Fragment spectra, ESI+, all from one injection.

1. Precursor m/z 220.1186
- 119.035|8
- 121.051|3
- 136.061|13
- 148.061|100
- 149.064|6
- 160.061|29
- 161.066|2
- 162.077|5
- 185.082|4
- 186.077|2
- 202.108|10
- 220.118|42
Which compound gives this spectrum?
Tentatively Zeatin, CC(=CCNc1nc[nH]c2ncnc1-2)CO (C10H13N5O, [M+H]+). tR 0.3 min.
Candidates for C10H13N5O [M+H]+, with the chance of each: Zeatin, CC(=CCNc1nc[nH]c2ncnc1-2)CO, p=58%; 3-ethyl-1-(7H-purin-6-yl)azetidin-3-ol, CCC1(O)CN(c2ncnc3nc[nH]c23)C1, p=9%; not listed, p=33%
Assigned peaks: 220.118 precursor; 202.108 C10H12N5+ (H2O lost); 162.077 C7H8N5+ (C3H6O lost); 160.061 C7H6N5+ (C3H8O lost); 148.061 C6H6N5+ (C4H8O lost); 136.061 C5H6N5+ (C5H8O lost); 119.035 C5H3N4+

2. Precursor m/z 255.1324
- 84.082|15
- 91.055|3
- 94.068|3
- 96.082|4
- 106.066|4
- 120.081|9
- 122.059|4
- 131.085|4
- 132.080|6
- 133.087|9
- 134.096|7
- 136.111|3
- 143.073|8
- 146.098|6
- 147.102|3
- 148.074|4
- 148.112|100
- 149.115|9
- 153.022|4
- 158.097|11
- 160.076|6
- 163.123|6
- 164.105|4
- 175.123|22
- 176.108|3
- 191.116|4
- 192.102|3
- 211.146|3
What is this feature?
Ion C12H19N2O4+, likely [M+H]+ of C12H18N2O4; structure open. tR 0.9 min.
Candidates for C12H18N2O4 [M+H]+, with the chance of each: pyrraline, NC(CCCCn1c(C=O)ccc1CO)C(=O)O, p=30%; not listed, p=70%
Assigned peaks: 175.123 C11H15N2+ (CH4O4 lost); 163.123 C10H15N2+ (C2H4O4 lost); 160.076 C10H10NO+ (C2H9NO3 lost); 158.097 C11H12N+ (CH7NO4 lost); 148.112 C10H14N+; 146.098 C10H12N+; 134.096 C9H12N+; 133.087 C6H13O3+; 132.080 C9H10N+; 131.085 C10H11+; 120.081 C8H10N+; 96.082 C6H10N+; 84.082 C5H10N+

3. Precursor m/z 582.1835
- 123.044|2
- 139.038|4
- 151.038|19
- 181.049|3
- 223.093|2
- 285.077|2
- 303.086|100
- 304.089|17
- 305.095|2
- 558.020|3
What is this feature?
Ranked ion formulas (unconfirmed): C26H32NO14+ (90% of fragment height). Top candidate: [M+NH4]+ of C26H28O14. Assuming C26H32NO14+: fragment formulas: 303.086 C16H15O6+, 151.038 C8H7O3+. tR 2.1 min.

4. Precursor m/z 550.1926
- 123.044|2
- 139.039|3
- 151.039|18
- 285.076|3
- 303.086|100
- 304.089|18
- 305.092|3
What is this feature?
Ranked ion formulas (unconfirmed): C26H32NO12+ (93% of fragment height). tR 3.0 min.

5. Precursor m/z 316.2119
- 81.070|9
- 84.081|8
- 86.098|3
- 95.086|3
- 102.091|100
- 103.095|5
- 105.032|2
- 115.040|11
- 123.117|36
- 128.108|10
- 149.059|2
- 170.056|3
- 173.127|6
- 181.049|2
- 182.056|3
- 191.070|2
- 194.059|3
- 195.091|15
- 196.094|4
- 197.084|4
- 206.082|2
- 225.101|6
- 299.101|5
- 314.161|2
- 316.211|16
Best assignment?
Ion C16H30NO5+, likely [M+H]+ of C16H29NO5; structure open. tR 3.0 min.
Candidates for C16H29NO5 [M+H]+, with the chance of each: COC(=O)CCC(=O)OCCN1C(C)(C)CC(O)CC1(C)C, p=21%; COC(=O)CCC(=O)OC1CC(C)(C)N(CCO)C(C)(C)C1 (in silico), p=6%; not listed, p=73%
Assigned peaks: 316.211 precursor; 128.108 C7H14NO+; 123.117 C9H15+; 115.040 C5H7O3+; 102.091 C5H12NO+; 84.081 C5H10N+; 81.070 C6H9+

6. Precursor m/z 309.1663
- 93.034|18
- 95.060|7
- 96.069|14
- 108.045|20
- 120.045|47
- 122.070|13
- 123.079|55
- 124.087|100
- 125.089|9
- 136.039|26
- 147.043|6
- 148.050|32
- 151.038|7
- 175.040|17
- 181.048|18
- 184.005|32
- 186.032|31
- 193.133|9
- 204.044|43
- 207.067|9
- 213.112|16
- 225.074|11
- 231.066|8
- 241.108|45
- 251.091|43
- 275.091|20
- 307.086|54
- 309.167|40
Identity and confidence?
Reads as calcium adduct ion (CaC12H31NO3S+). tR 3.3 min.

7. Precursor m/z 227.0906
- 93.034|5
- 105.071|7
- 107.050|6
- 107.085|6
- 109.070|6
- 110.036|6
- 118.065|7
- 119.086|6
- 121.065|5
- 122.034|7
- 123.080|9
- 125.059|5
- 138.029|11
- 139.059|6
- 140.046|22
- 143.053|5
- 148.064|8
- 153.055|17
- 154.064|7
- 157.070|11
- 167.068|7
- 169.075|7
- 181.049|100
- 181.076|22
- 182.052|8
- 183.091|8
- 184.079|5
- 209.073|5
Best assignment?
Ion C11H15O5+, likely [M+H]+ of C11H14O5; structure open. This scan alone may not settle the call. tR 3.3 min.
Candidates for C11H14O5 [M+H]+, with the chance of each: COc1cc(C(=O)CCO)cc(OC)c1O, p=44%; 3-hydroxy-1-(3-hydroxy-4,5-dimethoxyphenyl)propan-1-one, COc1cc(C(=O)CCO)cc(O)c1OC, p=4%; not listed, p=52%
Assigned peaks: 181.049 C9H9O4+ (C2H6O lost); 153.055 C8H9O3+ (C3H6O2 lost); 139.059 C4H11O5+ (C7H4 lost); 125.059 C7H9O2+; 123.080 C8H11O+; 121.065 C8H9O+; 119.086 C9H11+; 107.085 C8H11+; 107.050 C7H7O+; 105.071 C8H9+; 93.034 C6H5O+

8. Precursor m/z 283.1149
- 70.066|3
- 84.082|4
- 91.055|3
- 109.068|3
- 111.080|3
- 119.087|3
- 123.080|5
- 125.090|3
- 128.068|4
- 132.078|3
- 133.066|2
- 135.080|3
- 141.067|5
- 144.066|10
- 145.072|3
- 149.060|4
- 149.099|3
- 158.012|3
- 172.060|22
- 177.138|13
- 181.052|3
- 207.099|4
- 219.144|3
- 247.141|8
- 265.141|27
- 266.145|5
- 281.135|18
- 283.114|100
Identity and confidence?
Fragments with one fitting formula: 84.082 C5H10N+, 70.066 C4H8N+. tR 3.3 min.

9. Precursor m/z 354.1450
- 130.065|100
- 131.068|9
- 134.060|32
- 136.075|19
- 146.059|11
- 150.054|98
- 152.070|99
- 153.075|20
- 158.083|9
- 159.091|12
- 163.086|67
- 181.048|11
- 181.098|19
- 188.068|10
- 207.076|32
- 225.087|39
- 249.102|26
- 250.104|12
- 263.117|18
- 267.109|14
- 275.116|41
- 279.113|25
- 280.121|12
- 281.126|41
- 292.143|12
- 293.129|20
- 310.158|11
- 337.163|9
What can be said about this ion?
Ion C19H20N3O4+, likely [M+H]+ of C19H19N3O4; structure open. tR 3.4 min.
Candidates for C19H19N3O4 [M+H]+, with the chance of each: Cc1ncc(CO)c(C2NC(C(=O)O)Cc3c2[nH]c2ccccc32)c1O, p=46%; Cc1ncc(CO)c(C=NC(Cc2c[nH]c3ccccc23)C(=O)O)c1O, p=9%; O=C(O)C1=CC(=CC=NC(Cc2c[nH]c3ccccc23)C(=O)O)CCN1, p=3%; not listed, p=42%
Assigned peaks: 310.158 C18H20N3O2+ (CO2 lost); 293.129 C18H17N2O2+ (CH3NO2 lost); 281.126 C17H17N2O2+ (C2H3NO2 lost); 279.113 C17H15N2O2+ (C2H5NO2 lost); 263.117 C17H15N2O+ (C2H5NO3 lost); 249.102 C16H13N2O+; 225.087 C10H13N2O4+; 207.076 C10H11N2O3+; 188.068 C6H10N3O4+; 181.098 C9H13N2O2+; 163.086 C9H11N2O+; 159.091 C10H11N2+; 152.070 C8H10NO2+; 150.054 C8H8NO2+; 146.059 C9H8NO+; 136.075 C8H10NO+; 134.060 C8H8NO+; 130.065 C9H8N+

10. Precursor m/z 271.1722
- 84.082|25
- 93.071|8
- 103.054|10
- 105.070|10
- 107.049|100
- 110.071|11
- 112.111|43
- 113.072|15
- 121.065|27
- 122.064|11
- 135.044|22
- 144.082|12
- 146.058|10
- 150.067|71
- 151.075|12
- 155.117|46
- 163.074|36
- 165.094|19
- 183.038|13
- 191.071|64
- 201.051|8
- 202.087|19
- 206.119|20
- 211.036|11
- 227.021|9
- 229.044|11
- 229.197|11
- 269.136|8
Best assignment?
Fragments with one fitting formula: 112.111 C7H14N+, 93.071 C7H9+, 84.082 C5H10N+. Possible markers: 84.082 (lysine or pipecolate immonium). tR 3.5 min.

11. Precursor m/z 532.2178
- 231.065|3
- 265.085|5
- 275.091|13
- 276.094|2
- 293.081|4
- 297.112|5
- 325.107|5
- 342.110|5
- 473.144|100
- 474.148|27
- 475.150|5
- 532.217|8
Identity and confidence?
Losses from the precursor: C3H9N to 473.144. Ranked ion formulas (unconfirmed): C27H34NO10+ (100% of fragment height). tR 3.5 min.

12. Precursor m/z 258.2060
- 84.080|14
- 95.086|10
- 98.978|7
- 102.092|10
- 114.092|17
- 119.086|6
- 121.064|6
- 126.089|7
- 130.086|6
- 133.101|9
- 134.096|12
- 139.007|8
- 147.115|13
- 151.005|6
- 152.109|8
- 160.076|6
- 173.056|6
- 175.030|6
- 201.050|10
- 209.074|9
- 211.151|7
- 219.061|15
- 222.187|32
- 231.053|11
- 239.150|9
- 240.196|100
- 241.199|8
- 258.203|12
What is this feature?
Ion formula probably C14H28NO3+. tR 3.6 min.
Assigned peaks: 240.196 C14H26NO2+ (H2O lost); 222.187 C14H24NO+ (2 H2O lost); 134.096 C9H12N+; 133.101 C10H13+; 130.086 C6H12NO2+; 121.064 C8H9O+; 119.086 C9H11+; 114.092 C6H12NO+; 102.092 C5H12NO+; 95.086 C7H11+; 84.080 C5H10N+

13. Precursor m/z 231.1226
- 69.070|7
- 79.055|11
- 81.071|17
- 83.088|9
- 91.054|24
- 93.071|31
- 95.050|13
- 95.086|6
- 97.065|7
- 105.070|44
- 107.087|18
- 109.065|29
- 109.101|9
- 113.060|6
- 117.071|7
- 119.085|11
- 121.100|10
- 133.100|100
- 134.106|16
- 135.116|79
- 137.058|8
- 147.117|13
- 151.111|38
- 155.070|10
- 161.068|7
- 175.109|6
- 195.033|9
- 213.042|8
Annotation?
Ion formula probably C11H19O5+. This scan alone may not settle the call. tR 3.6 min.
Candidates for C11H18O5 [M+H]+, with the chance of each: 8-(oxiran-2-ylmethoxy)-8-oxooctanoic acid, O=C(O)CCCCCCC(=O)OCC1CO1, p=8%; not listed, p=92%
Assigned peaks: 155.070 C8H11O3+ (C3H8O2 lost); 151.111 C10H15O+ (CH4O4 lost); 135.116 C10H15+ (CH4O5 lost); 133.100 C10H13+ (CH6O5 lost); 121.100 C9H13+; 119.085 C9H11+; 117.071 C9H9+; 113.060 C6H9O2+; 109.101 C8H13+; 109.065 C7H9O+; 107.087 C8H11+; 105.070 C8H9+; 97.065 C6H9O+; 95.086 C7H11+; 95.050 C6H7O+; 93.071 C7H9+; 91.054 C7H7+; 81.071 C6H9+; 79.055 C6H7+; 69.070 C5H9+

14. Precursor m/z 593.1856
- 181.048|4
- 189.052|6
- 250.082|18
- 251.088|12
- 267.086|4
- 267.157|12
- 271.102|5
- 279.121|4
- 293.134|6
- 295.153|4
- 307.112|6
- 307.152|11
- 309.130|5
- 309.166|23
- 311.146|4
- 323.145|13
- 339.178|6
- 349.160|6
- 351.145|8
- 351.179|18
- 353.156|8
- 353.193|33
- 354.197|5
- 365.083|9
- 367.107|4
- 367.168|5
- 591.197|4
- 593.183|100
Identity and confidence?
Ranked ion formulas (unconfirmed): C26H34NaO14+ (100% of fragment height); C35H29O9+ (96% of fragment height). tR 3.7 min.

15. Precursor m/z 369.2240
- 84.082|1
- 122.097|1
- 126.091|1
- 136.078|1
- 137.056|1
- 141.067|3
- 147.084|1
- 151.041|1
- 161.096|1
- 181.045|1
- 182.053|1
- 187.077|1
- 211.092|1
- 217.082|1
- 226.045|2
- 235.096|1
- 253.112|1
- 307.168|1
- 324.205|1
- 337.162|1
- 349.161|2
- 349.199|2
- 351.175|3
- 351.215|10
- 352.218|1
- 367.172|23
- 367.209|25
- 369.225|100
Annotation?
Ion C18H34NaO6+, likely [M+Na]+ of C18H34O6; structure open. tR 3.7 min.

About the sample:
Species: Homo sapiens
Mass spectrometer: maXis
Study design: Untargeted metabolomics of human fecal and plasma samples, a subset of two larger datasets, matched between the two sample types.
Preparation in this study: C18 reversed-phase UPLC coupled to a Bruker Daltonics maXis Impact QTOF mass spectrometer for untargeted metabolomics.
Method: C18 RP-UPLC, Bruker maXis Impact
Study: ONR Fecal match - ONR Plasma match
Keywords: human feces, human plasma
Repository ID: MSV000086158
